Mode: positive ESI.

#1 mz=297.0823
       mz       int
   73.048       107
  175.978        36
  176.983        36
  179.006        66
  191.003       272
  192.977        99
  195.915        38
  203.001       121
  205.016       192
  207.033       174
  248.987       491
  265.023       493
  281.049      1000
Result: Likely siloxane background ion. Elutes at 18.5 min.

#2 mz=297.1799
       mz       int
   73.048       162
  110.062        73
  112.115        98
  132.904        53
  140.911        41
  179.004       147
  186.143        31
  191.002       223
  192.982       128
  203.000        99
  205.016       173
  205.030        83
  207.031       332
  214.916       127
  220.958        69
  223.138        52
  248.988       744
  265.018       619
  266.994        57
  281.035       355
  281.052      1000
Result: Likely siloxane background ion. Elutes at 18.6 min.

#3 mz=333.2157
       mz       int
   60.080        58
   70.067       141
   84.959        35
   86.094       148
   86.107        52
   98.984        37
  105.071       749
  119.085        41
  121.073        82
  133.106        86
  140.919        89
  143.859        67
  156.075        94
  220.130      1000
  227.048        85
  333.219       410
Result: Ion formula probably C19H29N2O3+. This ion alone may not settle the call. Elutes at 18.4 min.

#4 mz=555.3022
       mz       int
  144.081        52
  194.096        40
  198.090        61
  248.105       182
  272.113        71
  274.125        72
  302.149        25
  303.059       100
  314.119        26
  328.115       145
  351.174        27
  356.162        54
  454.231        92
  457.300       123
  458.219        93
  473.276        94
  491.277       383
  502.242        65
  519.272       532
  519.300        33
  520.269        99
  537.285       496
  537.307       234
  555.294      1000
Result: Precursor loses H2O + NH3 to 520.269. Small ions: 144.081 C10H10N+. No formula scored well. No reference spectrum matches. Elutes at 18.6 min.

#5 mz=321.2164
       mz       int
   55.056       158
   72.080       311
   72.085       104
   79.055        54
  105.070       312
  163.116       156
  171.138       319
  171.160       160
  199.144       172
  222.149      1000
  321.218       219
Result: Fragment formulas: 222.149 C13H20NO2+, 171.138 C10H19O2+. Ion formula probably C18H29N2O3+. Elutes at 18.6 min.

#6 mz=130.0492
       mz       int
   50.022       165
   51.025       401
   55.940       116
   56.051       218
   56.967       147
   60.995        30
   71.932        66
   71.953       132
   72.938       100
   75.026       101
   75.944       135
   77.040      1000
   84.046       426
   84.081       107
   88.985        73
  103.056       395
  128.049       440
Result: Composition C5H8NO3+; not identified further. Elutes at 18.5 min.

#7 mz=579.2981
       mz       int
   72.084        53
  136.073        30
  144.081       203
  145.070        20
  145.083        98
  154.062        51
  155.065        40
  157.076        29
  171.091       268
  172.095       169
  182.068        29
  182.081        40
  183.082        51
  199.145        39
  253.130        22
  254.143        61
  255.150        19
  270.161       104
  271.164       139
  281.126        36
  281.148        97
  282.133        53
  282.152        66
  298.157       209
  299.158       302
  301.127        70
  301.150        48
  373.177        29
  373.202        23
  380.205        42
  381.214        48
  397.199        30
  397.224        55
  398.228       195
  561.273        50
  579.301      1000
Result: C31H40N5O6+; most likely C31H39N5O6 as [M+H]+. No structure assigned. Likely class: Polypeptides. The selected precursor is its M+1 isotope peak. Elutes at 18.4 min.

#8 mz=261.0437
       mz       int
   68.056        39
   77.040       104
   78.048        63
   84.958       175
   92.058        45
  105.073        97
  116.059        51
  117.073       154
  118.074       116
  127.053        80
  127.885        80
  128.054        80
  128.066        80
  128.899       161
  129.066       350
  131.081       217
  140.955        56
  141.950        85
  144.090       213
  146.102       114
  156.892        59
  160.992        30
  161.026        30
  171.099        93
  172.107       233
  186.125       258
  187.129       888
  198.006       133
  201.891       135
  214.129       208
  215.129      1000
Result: No formula scored well. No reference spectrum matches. Elutes at 18.5 min.

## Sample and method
Source given for the study: vinegar
MS platform: Agilent 5977B,  TripleTOF5600
Material: commercial vinegar
Title: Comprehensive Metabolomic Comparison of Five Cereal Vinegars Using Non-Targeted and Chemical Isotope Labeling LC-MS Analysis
Tags: GC-MS, LC-MS
